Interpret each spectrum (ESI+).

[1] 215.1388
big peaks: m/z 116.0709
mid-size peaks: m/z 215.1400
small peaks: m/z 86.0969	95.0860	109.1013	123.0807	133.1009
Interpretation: Ion formula probably C10H19N2O3+. Retention time: 1.2 min.
Peaks:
  86.0969 C5H12N+
  109.1013 C8H13+
  116.0709 C5H10NO2+ (loss of C5H9NO)
  215.1400 precursor

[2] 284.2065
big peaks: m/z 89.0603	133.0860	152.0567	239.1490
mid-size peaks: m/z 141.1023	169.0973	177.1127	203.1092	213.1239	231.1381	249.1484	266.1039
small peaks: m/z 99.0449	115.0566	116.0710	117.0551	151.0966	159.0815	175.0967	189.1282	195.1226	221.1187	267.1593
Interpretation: Ion formula probably C12H30NO6+. Retention time: 1.2 min.
Possible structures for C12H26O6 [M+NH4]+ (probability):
  3,6,9,12,15-Pentaoxaheptadecan-1-ol, CCOCCOCCOCCOCCOCCO (26%)
  other (74%)
Peaks:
  89.0603 C4H9O2+
  117.0551 C5H9O3+
  151.0966 C6H15O4+
  239.1490 C10H23O6+ (loss of C2H7N)

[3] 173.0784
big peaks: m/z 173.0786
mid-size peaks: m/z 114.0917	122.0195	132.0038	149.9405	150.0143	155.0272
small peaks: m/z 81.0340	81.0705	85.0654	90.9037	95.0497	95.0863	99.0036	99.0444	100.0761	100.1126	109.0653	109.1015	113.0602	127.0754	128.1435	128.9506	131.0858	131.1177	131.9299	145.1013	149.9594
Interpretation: The ion is C6H14NaO4+. Another ion of the same compound would help confirm this. Retention time: 1.2 min.

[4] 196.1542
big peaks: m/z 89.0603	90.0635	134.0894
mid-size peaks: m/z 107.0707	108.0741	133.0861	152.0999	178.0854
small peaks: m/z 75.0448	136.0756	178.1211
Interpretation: Ion formula probably C8H22NO4+. Much of the strong signal is not assigned to this ion. Retention time: 1.3 min.

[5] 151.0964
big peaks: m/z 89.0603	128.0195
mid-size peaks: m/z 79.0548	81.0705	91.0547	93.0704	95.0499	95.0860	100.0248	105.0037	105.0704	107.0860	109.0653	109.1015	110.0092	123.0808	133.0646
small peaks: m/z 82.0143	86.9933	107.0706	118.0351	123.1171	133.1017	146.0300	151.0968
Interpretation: [M+H]+ of C6H14O4, probably Triethylene glycol, OCCOCCOCCO. Much of the strong signal is not assigned to this ion. Retention time: 1.3 min.

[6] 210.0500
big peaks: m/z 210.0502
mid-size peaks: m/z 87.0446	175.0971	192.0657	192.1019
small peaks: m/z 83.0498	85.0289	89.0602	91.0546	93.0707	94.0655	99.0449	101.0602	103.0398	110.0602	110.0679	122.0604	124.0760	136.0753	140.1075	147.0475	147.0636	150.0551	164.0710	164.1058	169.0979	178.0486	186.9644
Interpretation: By mass alone: 110.0602 C6H8NO+, 89.0602 C4H9O2+, 87.0446 C4H7O2+, 85.0289 C4H5O2+, 83.0498 C5H7O+. Retention time: 1.4 min.

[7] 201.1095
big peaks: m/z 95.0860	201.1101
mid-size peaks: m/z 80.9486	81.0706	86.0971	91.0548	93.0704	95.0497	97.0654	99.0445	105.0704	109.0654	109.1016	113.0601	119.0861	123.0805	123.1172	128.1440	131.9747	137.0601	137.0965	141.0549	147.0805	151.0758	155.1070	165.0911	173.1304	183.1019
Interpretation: Ion formula probably C6H13N6O2+. The call may need more than this one scan. Retention time: 1.4 min.

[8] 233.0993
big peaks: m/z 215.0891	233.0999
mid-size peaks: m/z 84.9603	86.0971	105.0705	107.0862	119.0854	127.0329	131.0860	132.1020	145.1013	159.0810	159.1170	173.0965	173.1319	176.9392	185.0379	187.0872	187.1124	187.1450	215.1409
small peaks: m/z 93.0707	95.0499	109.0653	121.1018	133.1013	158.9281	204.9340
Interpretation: Mass differences fit H2O to 215.0891. By mass alone: 159.1170 C12H15+, 119.0854 C9H11+, 107.0862 C8H11+, 105.0705 C8H9+. Retention time: 1.4 min.

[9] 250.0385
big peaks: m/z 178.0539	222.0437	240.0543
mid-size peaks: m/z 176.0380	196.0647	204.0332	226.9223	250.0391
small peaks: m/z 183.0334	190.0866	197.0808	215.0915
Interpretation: Reads as calcium adduct ion (CaC10H12NO4+). Retention time: 1.4 min.

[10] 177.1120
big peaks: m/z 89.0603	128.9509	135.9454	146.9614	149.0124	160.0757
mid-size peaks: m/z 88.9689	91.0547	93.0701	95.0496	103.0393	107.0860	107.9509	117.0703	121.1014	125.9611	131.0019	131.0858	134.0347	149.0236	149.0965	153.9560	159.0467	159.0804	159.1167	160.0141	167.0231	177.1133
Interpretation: The ion is C8H17O4+. Much of the strong signal is not assigned to this ion. Retention time: 1.4 min.

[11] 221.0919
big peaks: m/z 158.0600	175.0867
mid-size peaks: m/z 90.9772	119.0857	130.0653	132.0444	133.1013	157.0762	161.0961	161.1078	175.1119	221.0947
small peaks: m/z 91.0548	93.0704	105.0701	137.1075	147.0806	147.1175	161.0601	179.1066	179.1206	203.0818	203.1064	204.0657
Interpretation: Tentatively Oxindolylalanine, NC(CC1C(=O)Nc2ccccc21)C(=O)O (C11H12N2O3, [M+H]+). Retention time: 1.6 min.
Possible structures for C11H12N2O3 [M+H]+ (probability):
  Oxindolylalanine, NC(CC1C(=O)Nc2ccccc21)C(=O)O (58%)
  O=C(O)C1CC2c3ccccc3NOC2N1 (4%)
  2-(3-amino-2-oxo-3,4-dihydro-1H-quinolin-4-yl)acetic acid, NC1C(=O)Nc2ccccc2C1CC(=O)O (4%)
  O=C(O)C1CC2(O)c3ccccc3NC2N1 (3%)
  other (31%)
Peaks:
  119.0857 C9H11+
  130.0653 C9H8N+ (loss of C2H5NO3)
  132.0444 C8H6NO+ (loss of C3H7NO2)
  147.0806 C10H11O+ (loss of CH2N2O2)
  157.0762 C10H9N2+ (loss of CH2O2 + H2O)
  158.0600 C10H8NO+ (loss of CH5NO2)
  175.0867 C10H11N2O+ (loss of CH2O2)
  221.0947 precursor

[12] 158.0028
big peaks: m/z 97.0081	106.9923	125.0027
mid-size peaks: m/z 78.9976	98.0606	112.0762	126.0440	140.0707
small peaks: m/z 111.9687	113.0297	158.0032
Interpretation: Unassigned. Retention time: 1.6 min.

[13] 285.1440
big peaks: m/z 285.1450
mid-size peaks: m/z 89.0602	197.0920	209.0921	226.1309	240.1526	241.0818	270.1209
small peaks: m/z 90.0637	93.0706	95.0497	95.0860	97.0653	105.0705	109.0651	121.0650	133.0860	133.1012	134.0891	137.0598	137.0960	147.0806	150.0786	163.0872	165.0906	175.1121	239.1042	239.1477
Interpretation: [M+H]+ of C13H20N2O5, probably Palythene, CC=CNC1=C(OC)C(=NCC(=O)O)CC(O)(CO)C1. Retention time: 1.6 min.
Possible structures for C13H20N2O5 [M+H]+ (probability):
  Palythene, CC=CNC1=C(OC)C(=NCC(=O)O)CC(O)(CO)C1 (73%)
  other (27%)
Peaks:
  89.0602 C4H9O2+
  93.0706 C7H9+
  95.0497 C6H7O+
  95.0860 C7H11+
  97.0653 C6H9O+
  105.0705 C8H9+
  109.0651 C7H9O+
  121.0650 C8H9O+
  137.0598 C8H9O2+
  137.0960 C9H13O+
  147.0806 C10H11O+
  163.0872 C9H11N2O+
  165.0906 C10H13O2+
  175.1121 C12H15O+
  197.0920 C9H13N2O3+ (loss of C4H8O2)
  209.0921 C10H13N2O3+ (loss of C3H8O2)
  226.1309 C11H18N2O3+•
  241.0818 C10H13N2O5+ (loss of C3H8)
  270.1209 C12H18N2O5+•
  285.1450 precursor

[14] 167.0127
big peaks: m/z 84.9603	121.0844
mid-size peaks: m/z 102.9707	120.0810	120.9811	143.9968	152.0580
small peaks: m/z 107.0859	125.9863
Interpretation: Likely inorganic or metal-containing ion. A better scan would help confirm this. Retention time: 1.6 min.

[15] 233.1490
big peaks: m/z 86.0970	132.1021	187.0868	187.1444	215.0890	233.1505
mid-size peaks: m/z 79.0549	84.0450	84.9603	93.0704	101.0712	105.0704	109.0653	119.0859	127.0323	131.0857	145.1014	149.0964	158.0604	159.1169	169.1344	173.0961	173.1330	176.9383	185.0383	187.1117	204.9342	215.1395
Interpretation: Likely formula C10H20N2O4 ([M+H]+, ion C10H21N2O4+). Retention time: 1.6 min.

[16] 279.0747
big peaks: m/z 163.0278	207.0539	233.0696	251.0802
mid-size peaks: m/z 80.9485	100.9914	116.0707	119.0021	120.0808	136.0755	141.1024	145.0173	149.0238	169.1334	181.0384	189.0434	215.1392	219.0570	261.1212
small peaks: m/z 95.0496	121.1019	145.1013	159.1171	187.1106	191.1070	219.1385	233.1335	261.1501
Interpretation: Mass differences fit CO to 251.0802, CH2O2 to 233.0696. By mass alone: 141.1024 C7H13N2O+, 136.0755 C8H10NO+, 120.0808 C8H10N+, 116.0707 C5H10NO2+. Retention time: 1.6 min.

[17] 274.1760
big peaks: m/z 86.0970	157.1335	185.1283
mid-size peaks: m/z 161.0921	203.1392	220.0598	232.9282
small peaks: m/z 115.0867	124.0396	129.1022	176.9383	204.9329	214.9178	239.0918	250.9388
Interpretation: Likely formula C12H23N3O4 ([M+H]+, ion C12H24N3O4+). Class: Polypeptides. Retention time: 1.8 min.
Possible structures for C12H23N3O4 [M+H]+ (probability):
  Leu-Ala-Ala, CC(C)CC(N)C(=O)NC(C)C(=O)NC(C)C(=O)O (27%)
  Ile-Ala-Ala, CCC(C)C(N)C(=O)NC(C)C(=O)NC(C)C(=O)O (11%)
  Ala-Ile-Ala, CCC(C)C(NC(=O)C(C)N)C(=O)NC(C)C(=O)O (6%)
  Ala-Leu-Ala, CC(C)CC(NC(=O)C(C)N)C(=O)NC(C)C(=O)O (4%)
  other (52%)
Peaks:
  86.0970 C5H12N+
  129.1022 C6H13N2O+
  157.1335 C8H17N2O+
  161.0921 C6H13N2O3+
  185.1283 C9H17N2O2+ (loss of C3H7NO2)
  203.1392 C9H19N2O3+ (loss of C3H5NO)

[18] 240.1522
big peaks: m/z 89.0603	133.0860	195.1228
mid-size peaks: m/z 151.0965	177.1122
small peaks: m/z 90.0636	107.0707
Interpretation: [M+H]+ of C10H22O6, probably pentaethylene glycol, OCCOCCOCCOCCOCCO. Class: Organooxygen compounds. What was isolated is the M+1 isotope of that ion. Retention time: 1.8 min.

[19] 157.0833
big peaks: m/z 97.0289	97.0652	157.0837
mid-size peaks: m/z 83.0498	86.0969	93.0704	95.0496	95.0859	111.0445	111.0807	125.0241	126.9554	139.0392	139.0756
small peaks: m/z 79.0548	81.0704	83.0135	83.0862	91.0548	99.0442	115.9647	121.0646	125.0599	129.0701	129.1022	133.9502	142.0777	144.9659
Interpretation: By mass alone: 111.0445 C6H7O2+, 99.0442 C5H7O2+, 97.0289 C5H5O2+, 83.0498 C5H7O+. Retention time: 1.9 min.

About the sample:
Source given for the study: environmental samples
Instrument: Q Exactive
Method: IODA acquisition, positive mode
Material: seawater dissolved organic matter
Title: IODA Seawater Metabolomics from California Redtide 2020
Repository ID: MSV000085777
